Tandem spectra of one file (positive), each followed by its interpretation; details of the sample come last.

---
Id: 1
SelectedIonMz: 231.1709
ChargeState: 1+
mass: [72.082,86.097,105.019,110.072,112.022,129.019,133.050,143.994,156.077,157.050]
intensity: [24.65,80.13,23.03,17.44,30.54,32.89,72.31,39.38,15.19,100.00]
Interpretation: Tentative composition C11H23N2O3+. This spectrum alone may not be enough to confirm it. Much of the strong signal is not assigned to this ion. It comes off at 1.5 min.

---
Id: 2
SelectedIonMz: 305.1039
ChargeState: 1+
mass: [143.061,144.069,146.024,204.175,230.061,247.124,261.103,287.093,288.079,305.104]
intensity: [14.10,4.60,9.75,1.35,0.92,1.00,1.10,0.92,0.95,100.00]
annotation: ["C9H7N2+","C9H8N2+•",null,null,null,null,null,"C17H11N4O+","C17H10N3O2+","C17H13N4O2+ precursor"]
Interpretation: C17H13N4O2+; most likely C17H12N4O2 as [M+H]+. No structure assigned. It comes off at 8.2 min.
Candidates for C17H12N4O2 [M+H]+, with the chance of each: 0.19 O=c1[nH]c2ccccc2c(=O)n1N=Cc1c[nH]c2ccccc12 | 0.14 O=c1[nH]c2ccccc2c(=O)n1Nc1ccc2ccccc2n1 (in silico) | 0.67 other

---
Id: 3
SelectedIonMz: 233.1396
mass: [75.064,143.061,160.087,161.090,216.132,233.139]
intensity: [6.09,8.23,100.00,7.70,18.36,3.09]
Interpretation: Low-mass fragments fit 160.087 C9H10N3+, 143.061 C9H7N2+. It comes off at 7.5 min.

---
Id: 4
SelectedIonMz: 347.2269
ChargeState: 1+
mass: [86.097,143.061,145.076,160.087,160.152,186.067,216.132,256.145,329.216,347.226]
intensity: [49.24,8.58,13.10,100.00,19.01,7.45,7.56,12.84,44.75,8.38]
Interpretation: Neutral losses: H2O to 329.216. Low-mass fragments fit 160.087 C9H10N3+, 145.076 C9H9N2+, 143.061 C9H7N2+. It comes off at 8.5 min.

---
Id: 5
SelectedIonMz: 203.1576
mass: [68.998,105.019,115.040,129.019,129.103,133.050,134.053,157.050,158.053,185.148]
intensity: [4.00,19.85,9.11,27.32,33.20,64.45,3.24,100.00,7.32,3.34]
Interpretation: Unassigned. It comes off at 6.9 min.

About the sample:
Organism: Homo sapiens
Mass spectrometer: Q Exactive
Study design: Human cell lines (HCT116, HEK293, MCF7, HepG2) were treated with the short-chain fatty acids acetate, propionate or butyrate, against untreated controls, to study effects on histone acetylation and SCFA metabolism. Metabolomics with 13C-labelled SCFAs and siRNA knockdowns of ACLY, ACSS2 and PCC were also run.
Sample: material: cultured cells; time: 1 h; treatment: Butyrate
Study: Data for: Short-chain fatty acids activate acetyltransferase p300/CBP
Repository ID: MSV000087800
